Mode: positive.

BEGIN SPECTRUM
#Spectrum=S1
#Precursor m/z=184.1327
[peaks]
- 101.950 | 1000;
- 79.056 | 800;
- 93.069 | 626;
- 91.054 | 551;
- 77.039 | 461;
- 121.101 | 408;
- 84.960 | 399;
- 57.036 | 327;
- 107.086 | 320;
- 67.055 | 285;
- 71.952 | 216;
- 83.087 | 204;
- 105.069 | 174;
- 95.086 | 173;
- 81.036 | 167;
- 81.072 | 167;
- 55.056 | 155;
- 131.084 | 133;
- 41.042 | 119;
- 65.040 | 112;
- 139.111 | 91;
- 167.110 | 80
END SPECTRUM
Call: Ion formula C10H18NO2+; adduct and structure open. A better scan would help confirm this. Observed at 3.1 min.

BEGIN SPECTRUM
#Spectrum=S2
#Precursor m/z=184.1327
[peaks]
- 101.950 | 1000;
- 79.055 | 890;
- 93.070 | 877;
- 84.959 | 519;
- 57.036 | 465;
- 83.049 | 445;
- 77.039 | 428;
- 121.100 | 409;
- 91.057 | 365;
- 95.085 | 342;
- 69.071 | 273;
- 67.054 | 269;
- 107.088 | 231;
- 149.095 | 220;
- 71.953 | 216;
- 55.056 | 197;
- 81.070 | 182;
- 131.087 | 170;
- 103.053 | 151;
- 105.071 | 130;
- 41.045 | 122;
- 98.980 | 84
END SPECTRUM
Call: Ion formula C10H18NO2+; adduct and structure open. Observed at 3.1 min.

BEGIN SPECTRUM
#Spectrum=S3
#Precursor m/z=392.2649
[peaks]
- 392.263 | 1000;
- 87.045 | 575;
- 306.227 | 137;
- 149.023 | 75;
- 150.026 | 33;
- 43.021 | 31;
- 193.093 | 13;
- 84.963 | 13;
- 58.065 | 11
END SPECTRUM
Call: Tentative formulas, best first: C19H38NO7+ (77% of fragment height). If C19H38NO7+: fragment formulas: 306.227 C15H32NO5+, 149.023 C8H5O3+, 87.045 C4H7O2+. Observed at 3.1 min.

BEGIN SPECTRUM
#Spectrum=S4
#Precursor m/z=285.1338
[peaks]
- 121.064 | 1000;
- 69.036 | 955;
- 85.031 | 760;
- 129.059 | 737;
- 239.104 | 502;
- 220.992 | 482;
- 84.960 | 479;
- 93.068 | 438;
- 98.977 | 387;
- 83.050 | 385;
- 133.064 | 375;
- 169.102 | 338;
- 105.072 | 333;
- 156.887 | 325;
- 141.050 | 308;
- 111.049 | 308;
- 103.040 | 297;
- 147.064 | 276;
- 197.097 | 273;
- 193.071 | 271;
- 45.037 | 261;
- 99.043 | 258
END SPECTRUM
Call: By mass alone: 103.040 C4H7O3+, 83.050 C5H7O+. Observed at 3.2 min.

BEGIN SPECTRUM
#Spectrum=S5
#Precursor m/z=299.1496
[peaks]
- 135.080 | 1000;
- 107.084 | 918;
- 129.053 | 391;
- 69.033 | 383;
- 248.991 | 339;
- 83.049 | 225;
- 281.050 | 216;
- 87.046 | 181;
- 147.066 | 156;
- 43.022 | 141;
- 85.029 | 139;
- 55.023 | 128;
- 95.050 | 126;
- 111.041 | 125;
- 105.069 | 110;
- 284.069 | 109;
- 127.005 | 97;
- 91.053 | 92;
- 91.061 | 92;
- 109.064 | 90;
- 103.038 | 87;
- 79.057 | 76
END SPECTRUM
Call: Ion formula C15H23O6+; adduct and structure open. A better scan would help confirm this. Observed at 3.4 min.

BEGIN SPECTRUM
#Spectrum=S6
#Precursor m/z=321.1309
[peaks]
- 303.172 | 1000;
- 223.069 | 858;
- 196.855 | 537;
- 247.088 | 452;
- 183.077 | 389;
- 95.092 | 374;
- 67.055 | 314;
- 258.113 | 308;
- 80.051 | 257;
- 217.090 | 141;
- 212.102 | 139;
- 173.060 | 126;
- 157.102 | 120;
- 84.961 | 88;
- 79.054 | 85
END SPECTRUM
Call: By mass alone: 157.102 C12H13+, 67.055 C5H7+. Observed at 3.4 min.

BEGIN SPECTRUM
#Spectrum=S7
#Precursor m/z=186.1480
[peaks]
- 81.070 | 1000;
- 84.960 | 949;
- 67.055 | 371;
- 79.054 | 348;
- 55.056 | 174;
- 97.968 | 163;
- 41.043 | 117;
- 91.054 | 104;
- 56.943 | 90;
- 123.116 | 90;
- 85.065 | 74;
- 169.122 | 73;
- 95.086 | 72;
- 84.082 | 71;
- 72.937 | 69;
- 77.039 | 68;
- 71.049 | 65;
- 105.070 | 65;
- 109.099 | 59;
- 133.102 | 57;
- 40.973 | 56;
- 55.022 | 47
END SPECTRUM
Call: Ion formula C10H20NO2+; adduct and structure open. Observed at 3.4 min.

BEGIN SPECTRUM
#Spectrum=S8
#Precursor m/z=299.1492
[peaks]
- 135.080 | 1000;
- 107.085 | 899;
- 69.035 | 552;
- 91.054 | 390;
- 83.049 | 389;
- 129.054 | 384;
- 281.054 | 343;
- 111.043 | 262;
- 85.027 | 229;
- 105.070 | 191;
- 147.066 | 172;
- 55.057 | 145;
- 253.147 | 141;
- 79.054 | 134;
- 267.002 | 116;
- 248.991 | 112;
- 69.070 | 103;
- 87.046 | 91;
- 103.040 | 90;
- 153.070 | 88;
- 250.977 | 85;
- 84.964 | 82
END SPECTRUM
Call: Ion C15H23O6+, likely [M+H]+ of C15H22O6; structure open. Observed at 3.4 min.
Chance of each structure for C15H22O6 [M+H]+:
  Cc1ccc(C2OC(CO)C(O)C(C(O)CO)O2)cc1C (0.11)
  something else (0.89)
Peak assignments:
  153.070 C12H9+ (loss of C3H14O6)
  147.066 C6H11O4+ (loss of C9H12O2)
  135.080 C9H11O+ (loss of C6H12O5)
  129.054 C6H9O3+ (loss of C9H14O3)
  111.043 C6H7O2+ (loss of C9H16O4)
  107.085 C8H11+ (loss of C7H12O6)
  105.070 C8H9+ (loss of C7H14O6)
  103.040 C4H7O3+ (loss of C11H16O3)
  91.054 C7H7+
  83.049 C5H7O+
  79.054 C6H7+
  69.070 C5H9+
  69.035 C4H5O+

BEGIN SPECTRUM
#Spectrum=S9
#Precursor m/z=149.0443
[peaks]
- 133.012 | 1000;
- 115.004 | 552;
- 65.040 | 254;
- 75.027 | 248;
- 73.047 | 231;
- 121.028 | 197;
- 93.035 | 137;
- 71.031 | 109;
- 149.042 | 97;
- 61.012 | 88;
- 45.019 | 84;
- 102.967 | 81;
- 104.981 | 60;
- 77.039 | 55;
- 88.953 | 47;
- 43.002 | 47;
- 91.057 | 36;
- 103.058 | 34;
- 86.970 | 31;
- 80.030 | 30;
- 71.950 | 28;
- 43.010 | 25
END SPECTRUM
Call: By mass alone: 77.039 C6H5+. Observed at 3.5 min.

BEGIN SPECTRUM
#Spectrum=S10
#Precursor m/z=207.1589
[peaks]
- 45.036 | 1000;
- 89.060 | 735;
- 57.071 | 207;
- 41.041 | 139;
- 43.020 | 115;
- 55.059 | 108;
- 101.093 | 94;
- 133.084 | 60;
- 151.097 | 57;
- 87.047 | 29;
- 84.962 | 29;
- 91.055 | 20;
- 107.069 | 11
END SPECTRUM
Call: [M+H]+ of C10H22O4; best candidate, uncertain: Triethylene glycol monobutyl ether, CCCCOCCOCCOCCO. Much of the strong signal is not assigned to this ion. Observed at 3.6 min.

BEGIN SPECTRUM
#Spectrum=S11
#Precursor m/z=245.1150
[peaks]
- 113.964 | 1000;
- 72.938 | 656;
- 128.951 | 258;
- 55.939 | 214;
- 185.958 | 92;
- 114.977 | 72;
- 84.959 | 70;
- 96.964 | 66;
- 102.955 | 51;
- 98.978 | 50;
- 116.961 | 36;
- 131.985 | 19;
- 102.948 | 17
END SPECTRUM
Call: Ion formula probably C10H22KO4+. Another ion of the same compound would help confirm this. Much of the strong signal is not assigned to this ion. Observed at 3.6 min.

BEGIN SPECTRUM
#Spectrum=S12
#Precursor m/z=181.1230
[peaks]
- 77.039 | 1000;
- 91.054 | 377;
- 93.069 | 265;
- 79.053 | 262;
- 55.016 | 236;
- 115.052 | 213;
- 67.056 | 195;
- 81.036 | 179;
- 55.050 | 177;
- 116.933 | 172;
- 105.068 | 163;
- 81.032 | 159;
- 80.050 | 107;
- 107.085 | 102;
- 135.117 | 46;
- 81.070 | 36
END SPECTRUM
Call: Ion formula C11H17O2+; adduct and structure open. A better scan would help confirm this. Observed at 3.7 min.

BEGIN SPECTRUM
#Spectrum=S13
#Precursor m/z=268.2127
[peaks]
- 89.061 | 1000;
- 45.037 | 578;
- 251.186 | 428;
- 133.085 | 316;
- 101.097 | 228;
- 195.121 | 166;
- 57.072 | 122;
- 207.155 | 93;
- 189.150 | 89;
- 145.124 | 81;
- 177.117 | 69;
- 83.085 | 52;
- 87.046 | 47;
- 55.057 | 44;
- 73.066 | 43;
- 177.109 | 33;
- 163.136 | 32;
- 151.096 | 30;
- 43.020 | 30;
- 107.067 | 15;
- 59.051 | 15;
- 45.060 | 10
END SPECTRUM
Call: [M+NH4]+ of C12H26O5, probably Tetraethyleneglycol monobutyl ether, CCCCOCCOCCOCCOCCO. Class: Organooxygen compounds. Observed at 3.7 min.
Chance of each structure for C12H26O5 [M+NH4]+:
  Tetraethyleneglycol monobutyl ether, CCCCOCCOCCOCCOCCO (0.88)
  something else (0.12)
Peak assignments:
  251.186 C12H27O5+ (loss of NH3)
  189.150 C10H21O3+ (loss of C2H9NO2)
  133.085 C6H13O3+ (loss of C6H17NO2)
  101.097 C6H13O+ (loss of C6H17NO4)
  89.061 C4H9O2+ (loss of C8H21NO3)
  83.085 C6H11+ (loss of C6H19NO5)

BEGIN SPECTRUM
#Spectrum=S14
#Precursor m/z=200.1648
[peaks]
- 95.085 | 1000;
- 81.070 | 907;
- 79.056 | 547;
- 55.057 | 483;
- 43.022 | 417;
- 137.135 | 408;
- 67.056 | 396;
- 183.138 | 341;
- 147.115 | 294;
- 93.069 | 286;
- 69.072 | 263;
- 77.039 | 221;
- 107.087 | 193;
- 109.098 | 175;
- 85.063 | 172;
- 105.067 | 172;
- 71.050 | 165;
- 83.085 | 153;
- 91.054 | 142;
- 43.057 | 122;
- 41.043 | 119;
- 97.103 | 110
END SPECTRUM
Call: Ion formula C11H22NO2+; adduct and structure open. Much of the strong signal is not assigned to this ion. Observed at 3.7 min.

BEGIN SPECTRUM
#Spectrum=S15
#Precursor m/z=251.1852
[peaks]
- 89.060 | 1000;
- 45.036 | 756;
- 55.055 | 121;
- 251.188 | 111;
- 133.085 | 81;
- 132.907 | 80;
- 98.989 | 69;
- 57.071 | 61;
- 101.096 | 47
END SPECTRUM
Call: [M+H]+ of C12H26O5; a weak lead is Tetraethyleneglycol monobutyl ether, CCCCOCCOCCOCCOCCO or something close to it. Class: Organooxygen compounds. Observed at 3.8 min.
Chance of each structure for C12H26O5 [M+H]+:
  Tetraethyleneglycol monobutyl ether, CCCCOCCOCCOCCOCCO (0.36)
  something else (0.64)
Peak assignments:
  251.188 precursor
  101.096 C6H13O+ (loss of C6H14O4)
  89.060 C4H9O2+ (loss of C8H18O3)
  57.071 C4H9+ (loss of C8H18O5)
  55.055 C4H7+ (loss of C8H20O5)

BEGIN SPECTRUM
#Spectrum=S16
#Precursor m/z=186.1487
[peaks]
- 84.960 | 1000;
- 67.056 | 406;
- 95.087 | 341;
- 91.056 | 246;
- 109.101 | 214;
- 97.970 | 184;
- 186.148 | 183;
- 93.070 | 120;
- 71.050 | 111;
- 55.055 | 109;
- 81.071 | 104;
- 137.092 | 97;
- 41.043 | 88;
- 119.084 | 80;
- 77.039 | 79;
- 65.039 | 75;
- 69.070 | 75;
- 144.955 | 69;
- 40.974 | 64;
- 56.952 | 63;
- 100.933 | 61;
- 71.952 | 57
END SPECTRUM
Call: Ion formula C10H20NO2+; adduct and structure open. Observed at 3.8 min.

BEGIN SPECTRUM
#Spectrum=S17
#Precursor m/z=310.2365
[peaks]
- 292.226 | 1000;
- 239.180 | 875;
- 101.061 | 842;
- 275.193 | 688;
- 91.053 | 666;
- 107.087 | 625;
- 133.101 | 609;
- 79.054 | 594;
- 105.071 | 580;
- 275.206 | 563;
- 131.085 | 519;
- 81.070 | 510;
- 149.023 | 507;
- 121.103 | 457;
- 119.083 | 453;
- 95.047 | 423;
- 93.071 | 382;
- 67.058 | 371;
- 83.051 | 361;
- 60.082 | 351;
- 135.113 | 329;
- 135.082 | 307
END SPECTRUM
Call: Ion formula C18H32NO3+; adduct and structure open. Observed at 3.8 min.

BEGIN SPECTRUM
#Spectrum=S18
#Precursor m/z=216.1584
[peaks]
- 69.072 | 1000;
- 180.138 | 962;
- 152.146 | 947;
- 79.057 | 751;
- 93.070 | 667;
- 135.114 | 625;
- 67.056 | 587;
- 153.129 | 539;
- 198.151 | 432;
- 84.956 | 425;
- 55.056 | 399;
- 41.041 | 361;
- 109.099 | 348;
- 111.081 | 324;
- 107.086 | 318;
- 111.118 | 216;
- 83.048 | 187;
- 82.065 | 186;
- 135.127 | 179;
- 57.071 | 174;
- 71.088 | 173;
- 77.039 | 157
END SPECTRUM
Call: Ion formula C11H22NO3+; adduct and structure open. A better scan would help confirm this. Much of the strong signal is not assigned to this ion. Observed at 3.8 min.

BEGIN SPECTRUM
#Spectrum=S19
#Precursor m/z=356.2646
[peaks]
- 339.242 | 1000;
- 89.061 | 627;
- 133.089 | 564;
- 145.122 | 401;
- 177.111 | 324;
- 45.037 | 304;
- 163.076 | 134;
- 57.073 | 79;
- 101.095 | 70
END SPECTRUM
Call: Ion formula C16H38NO7+; adduct and structure open. Class: Organooxygen compounds. A better scan would help confirm this. Observed at 3.9 min.
Peak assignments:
  163.076 C10H11O2+ (loss of C6H27NO5)
  145.122 C8H17O2+
  89.061 C4H9O2+

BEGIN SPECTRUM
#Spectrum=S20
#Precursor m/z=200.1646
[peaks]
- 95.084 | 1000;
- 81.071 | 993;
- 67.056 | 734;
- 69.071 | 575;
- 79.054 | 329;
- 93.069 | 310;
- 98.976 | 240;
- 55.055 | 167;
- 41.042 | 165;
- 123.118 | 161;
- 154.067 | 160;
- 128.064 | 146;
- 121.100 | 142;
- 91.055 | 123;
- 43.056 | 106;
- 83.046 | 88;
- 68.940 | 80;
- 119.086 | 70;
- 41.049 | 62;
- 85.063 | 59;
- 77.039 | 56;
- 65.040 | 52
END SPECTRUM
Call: Ion formula C11H22NO2+; adduct and structure open. A better scan would help confirm this. Observed at 4.0 min.

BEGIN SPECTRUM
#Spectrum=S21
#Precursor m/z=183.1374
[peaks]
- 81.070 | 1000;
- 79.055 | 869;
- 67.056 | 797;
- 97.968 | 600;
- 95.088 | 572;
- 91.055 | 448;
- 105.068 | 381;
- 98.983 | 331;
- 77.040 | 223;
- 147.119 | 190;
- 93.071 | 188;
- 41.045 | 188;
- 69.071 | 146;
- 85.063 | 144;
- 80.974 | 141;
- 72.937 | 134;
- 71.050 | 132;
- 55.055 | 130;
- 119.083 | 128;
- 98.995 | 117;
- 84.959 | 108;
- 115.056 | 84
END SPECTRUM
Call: Ion formula C11H19O2+; adduct and structure open. Another ion of the same compound would help confirm this. Much of the strong signal is not assigned to this ion. Observed at 4.0 min.

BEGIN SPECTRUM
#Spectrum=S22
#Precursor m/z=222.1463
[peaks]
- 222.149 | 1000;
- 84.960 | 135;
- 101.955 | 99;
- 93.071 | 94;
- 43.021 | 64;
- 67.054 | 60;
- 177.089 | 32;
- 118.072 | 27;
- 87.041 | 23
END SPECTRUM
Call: Mass differences fit C2H7N to 177.089. By mass alone: 67.054 C5H7+. Observed at 4.0 min.

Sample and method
Source given for the study: unidentified soil organisms
Acquired on: TripleTOF 5600
Study design: Untargeted metabolomics of soil samples was used to study how soil metabolites change under different nitrogen deposition conditions.
Sample: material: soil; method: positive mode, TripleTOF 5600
Study: Nitrogen deposition soil samples
Tags: untargeted soil metabolomics
